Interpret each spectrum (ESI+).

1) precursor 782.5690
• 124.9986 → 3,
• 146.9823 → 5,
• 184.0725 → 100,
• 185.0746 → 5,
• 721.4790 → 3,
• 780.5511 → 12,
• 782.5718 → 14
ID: Ion formula probably C44H81NO8P+. Likely class: Glycerophospholipids. Confidence 0.70. Retention 542 s.
Peak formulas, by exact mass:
  m/z 782.5718 precursor
  m/z 184.0725 C5H15NO4P+

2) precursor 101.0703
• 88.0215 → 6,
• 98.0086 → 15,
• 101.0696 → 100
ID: Ion formula probably C4H9N2O+. This scan alone may not settle the call. Retention 542 s.

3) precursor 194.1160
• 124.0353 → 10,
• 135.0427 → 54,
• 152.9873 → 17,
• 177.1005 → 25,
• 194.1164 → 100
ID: Composition C11H16NO2+; not identified further. This scan alone may not settle the call. Confidence 0.92. Retention 550 s.
Peak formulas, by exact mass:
  m/z 194.1164 precursor
  m/z 135.0427 C8H7O2+ (loss of C3H9N)

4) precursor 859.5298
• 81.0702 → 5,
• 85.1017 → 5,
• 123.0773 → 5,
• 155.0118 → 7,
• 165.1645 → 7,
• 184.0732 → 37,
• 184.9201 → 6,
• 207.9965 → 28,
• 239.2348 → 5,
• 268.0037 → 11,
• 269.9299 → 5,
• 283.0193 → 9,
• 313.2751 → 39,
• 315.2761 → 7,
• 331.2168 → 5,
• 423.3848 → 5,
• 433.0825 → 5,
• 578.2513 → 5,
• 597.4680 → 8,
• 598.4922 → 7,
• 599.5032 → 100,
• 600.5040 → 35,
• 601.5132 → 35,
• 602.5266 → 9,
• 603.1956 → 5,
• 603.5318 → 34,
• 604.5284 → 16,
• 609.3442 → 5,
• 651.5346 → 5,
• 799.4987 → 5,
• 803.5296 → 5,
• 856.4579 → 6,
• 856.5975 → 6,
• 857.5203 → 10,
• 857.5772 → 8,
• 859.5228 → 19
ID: Small ions: 165.1645 C12H21+, 85.1017 C6H13+. Retention 551 s.

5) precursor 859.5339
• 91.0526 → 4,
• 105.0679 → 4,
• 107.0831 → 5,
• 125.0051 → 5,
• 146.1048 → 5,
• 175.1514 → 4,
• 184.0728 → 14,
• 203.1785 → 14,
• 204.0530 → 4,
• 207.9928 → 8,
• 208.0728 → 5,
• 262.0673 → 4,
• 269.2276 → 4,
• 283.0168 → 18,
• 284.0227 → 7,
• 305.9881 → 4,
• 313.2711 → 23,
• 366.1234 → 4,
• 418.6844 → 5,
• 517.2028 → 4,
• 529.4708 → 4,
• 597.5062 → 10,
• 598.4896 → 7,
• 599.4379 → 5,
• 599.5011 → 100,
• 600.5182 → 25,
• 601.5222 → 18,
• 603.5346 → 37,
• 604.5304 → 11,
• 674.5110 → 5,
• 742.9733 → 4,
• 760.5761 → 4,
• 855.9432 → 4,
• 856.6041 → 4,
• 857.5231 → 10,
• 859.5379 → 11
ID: Likely the lipid PI 36:4 (C45H79O13P, [M+H]+). Confidence 0.73. Retention 552 s.
Peak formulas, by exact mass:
  m/z 859.5379 precursor
  m/z 603.5346 C39H71O4+
  m/z 601.5222 C39H69O4+
  m/z 599.5011 C39H67O4+
  m/z 517.2028 C20H38O13P+
  m/z 313.2711 C19H37O3+
  m/z 283.0168 C15H8O4P+
  m/z 269.2276 C20H29+
  m/z 203.1785 C15H23+

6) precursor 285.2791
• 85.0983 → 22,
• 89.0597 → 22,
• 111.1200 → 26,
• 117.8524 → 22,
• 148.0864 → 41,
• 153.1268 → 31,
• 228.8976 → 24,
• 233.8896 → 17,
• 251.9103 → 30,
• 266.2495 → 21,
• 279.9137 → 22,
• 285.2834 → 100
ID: C18H37O2+; most likely C18H36O2 as [M+H]+. No structure assigned. Retention 555 s.

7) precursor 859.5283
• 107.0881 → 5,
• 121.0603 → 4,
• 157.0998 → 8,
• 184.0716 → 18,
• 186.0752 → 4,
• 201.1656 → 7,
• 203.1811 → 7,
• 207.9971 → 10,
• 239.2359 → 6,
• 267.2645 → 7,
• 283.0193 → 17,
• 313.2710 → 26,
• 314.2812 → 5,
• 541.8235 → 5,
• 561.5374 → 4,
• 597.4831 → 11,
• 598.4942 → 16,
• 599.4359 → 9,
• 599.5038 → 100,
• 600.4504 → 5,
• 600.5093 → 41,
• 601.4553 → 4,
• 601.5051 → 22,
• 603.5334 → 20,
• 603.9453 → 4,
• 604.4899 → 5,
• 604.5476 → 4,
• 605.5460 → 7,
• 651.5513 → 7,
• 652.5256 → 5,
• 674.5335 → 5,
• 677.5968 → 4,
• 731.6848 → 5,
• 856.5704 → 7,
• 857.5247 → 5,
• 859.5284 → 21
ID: Likely the lipid PI 36:4 (C45H79O13P, [M+H]+). Confidence 0.75. Retention 557 s.
Peak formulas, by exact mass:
  m/z 859.5284 precursor
  m/z 651.5513 C40H75O6+
  m/z 605.5460 C39H73O4+
  m/z 603.5334 C39H71O4+
  m/z 599.5038 C39H67O4+
  m/z 313.2710 C19H37O3+
  m/z 283.0193 C8H12O9P+
  m/z 239.2359 C16H31O+
  m/z 157.0998 C12H13+

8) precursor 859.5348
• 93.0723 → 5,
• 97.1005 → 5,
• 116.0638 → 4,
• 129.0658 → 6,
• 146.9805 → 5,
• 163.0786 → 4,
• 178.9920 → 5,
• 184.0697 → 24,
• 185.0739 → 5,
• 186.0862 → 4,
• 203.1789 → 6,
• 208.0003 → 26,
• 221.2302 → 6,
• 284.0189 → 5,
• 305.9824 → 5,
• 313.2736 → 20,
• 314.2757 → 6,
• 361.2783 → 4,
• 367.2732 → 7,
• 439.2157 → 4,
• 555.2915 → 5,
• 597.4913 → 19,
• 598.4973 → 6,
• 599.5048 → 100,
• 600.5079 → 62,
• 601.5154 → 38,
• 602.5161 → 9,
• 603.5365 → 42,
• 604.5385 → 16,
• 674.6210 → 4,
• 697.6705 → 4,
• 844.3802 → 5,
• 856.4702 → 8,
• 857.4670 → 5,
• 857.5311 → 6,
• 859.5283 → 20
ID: C45H80O13P+; most likely C45H79O13P as [M+H]+. No structure assigned. Confidence 0.75. Retention 558 s.
Peak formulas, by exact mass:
  m/z 859.5283 precursor
  m/z 603.5365 C39H71O4+
  m/z 601.5154 C39H69O4+
  m/z 599.5048 C39H67O4+
  m/z 555.2915 C25H48O11P+
  m/z 313.2736 C19H37O3+
  m/z 203.1789 C15H23+
  m/z 97.1005 C7H13+

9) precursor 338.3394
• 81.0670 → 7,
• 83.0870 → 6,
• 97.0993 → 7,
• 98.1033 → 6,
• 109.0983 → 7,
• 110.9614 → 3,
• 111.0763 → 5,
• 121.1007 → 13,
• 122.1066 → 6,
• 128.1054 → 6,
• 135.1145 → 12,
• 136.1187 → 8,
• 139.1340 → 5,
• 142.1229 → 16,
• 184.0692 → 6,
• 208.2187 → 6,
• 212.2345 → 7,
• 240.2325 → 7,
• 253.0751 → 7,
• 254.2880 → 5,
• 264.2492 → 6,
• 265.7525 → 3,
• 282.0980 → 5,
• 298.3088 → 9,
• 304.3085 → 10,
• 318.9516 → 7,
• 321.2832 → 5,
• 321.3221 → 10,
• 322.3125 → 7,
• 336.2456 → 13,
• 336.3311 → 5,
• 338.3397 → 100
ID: Composition C22H44NO+; not identified further. This scan alone may not settle the call. Retention 561 s.

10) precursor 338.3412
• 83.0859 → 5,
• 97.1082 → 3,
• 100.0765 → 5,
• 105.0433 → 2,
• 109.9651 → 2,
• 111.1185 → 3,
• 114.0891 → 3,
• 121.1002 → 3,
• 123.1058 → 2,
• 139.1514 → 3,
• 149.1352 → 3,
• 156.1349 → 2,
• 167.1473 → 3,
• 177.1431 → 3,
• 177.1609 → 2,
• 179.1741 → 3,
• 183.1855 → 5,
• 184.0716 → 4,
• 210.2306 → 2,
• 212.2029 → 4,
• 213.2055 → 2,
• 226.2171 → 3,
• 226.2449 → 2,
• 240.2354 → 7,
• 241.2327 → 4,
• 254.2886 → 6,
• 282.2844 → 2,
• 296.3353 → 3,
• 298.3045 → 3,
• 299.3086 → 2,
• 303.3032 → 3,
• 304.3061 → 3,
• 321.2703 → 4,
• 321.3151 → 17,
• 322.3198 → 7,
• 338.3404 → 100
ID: Likely the lipid FA 22:1 amide (C22H43NO, [M+H]+). Retention 564 s.

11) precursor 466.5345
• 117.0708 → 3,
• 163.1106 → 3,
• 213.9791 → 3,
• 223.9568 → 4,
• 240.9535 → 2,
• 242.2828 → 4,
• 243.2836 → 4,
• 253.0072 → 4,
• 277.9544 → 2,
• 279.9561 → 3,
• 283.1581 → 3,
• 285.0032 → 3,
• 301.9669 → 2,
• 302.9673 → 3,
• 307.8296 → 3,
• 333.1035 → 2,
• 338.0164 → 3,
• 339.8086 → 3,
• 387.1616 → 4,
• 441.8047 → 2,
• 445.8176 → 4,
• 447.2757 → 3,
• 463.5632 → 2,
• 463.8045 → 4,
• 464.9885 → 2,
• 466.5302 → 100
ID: Ion formula probably C32H68N+. Retention 564 s.

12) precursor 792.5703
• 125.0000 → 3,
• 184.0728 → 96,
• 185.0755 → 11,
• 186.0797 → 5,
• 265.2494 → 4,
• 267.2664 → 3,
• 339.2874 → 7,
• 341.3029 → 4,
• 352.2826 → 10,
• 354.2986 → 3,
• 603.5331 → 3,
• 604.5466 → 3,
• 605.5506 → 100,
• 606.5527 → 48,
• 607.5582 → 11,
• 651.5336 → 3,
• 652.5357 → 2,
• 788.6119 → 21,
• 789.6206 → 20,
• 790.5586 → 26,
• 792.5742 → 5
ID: A weak lead: PC 34:1;O2, C42H82NO10P, [M+H]+. This scan alone may not settle the call. Confidence 0.63. Retention 569 s.
Peak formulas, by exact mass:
  m/z 792.5742 precursor
  m/z 605.5506 C39H73O4+
  m/z 352.2826 C21H38NO3+
  m/z 339.2874 C21H39O3+
  m/z 184.0728 C5H15NO4P+

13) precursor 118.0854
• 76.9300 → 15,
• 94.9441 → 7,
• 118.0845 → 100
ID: Composition C5H12NO2+; not identified further. This scan alone may not settle the call. Retention 576 s.

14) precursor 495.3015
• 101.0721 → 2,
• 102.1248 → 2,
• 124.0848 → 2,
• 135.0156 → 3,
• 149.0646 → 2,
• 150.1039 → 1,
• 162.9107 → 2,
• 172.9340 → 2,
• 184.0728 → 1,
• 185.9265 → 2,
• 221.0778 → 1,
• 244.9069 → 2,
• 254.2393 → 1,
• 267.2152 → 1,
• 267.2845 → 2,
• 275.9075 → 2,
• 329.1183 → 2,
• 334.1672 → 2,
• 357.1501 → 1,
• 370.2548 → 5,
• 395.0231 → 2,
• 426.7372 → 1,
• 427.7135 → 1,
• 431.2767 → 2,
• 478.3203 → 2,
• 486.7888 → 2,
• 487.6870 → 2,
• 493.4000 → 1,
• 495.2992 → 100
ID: Ion formula probably C29H45NaO3P+. Another ion of the same compound would help confirm this. Retention 577 s.

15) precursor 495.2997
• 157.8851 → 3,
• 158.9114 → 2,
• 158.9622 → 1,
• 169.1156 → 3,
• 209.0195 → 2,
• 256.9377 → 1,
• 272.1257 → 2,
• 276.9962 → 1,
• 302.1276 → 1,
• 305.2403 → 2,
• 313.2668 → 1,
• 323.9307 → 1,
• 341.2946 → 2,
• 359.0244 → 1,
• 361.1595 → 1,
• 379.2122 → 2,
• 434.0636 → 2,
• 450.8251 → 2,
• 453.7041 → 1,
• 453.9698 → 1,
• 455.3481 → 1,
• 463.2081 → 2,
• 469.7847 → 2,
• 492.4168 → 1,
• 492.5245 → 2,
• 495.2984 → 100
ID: Composition C29H45NaO3P+; not identified further. Another ion of the same compound would help confirm this. Retention 578 s.

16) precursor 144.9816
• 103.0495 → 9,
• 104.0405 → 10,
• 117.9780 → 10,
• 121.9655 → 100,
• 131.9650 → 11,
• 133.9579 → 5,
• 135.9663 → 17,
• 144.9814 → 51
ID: Ion formula probably C5H2N2NaS+. This scan alone may not settle the call. Some main peaks are unassigned, so the spectrum may be mixed. Retention 579 s.

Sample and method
Organism: Mus musculus
Instrument: maXis
Study: CalTech murine model autism study
Tags: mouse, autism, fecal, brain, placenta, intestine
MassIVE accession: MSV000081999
